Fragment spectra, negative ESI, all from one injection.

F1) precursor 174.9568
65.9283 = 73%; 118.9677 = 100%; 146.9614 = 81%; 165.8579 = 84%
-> Reads as inorganic or metal-containing ion. (p = 0.65). Eluted at 879 s. Energy setting: 53.

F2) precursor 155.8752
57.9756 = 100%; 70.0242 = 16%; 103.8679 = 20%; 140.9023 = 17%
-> Reads as inorganic or metal-containing ion. (p = 0.65). Eluted at 879 s. Energy setting: 53.

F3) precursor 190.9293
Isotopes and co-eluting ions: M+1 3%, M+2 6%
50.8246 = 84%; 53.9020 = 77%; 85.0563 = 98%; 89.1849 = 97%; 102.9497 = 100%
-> Reads as inorganic or metal-containing ion. This scan alone may not settle the call. (p = 0.78). Eluted at 882 s. Energy setting: 53.

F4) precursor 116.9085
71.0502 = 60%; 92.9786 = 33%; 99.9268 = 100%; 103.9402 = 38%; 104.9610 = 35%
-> Reads as inorganic or metal-containing ion. (p = 0.65) The spectrum may be mixed. Eluted at 882 s. Energy setting: 53.

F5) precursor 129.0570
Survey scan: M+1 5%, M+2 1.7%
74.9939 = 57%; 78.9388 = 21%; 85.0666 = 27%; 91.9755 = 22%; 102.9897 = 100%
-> Precursor loses CO2 to 85.0666. Formula: undetermined. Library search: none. Eluted at 882 s. Energy setting: 53.

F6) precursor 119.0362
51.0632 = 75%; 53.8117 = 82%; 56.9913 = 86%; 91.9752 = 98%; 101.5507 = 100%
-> Tentative composition C5H3N4-. Some main peaks are unassigned, so the spectrum may be mixed. The spectrum may be mixed. Eluted at 882 s. Energy setting: 53.

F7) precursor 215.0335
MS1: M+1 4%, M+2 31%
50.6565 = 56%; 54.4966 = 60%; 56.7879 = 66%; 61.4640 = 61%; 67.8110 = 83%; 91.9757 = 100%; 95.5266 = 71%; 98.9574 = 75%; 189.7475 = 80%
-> Tentative composition C7H8ClN4O2-. Another ion of the same compound would help confirm this. Some main peaks are unassigned, so the spectrum may be mixed. Eluted at 883 s. Energy setting: 53.

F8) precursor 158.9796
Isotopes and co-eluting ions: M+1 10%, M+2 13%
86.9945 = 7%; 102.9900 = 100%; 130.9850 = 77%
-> Reads as inorganic or metal-containing ion. This scan alone may not settle the call. (p = 0.78). Eluted at 885 s. Energy setting: 53.

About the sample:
Source: Rattus norvegicus
Instrument: Thermo Q Exactive Orbitrap
Sample: health: chronic social isolation (depression model); time: 3 weeks treatment; material: serum; dose: 15 mg/kg/day; treatment: fluoxetine; group: Chronic social isolation
Data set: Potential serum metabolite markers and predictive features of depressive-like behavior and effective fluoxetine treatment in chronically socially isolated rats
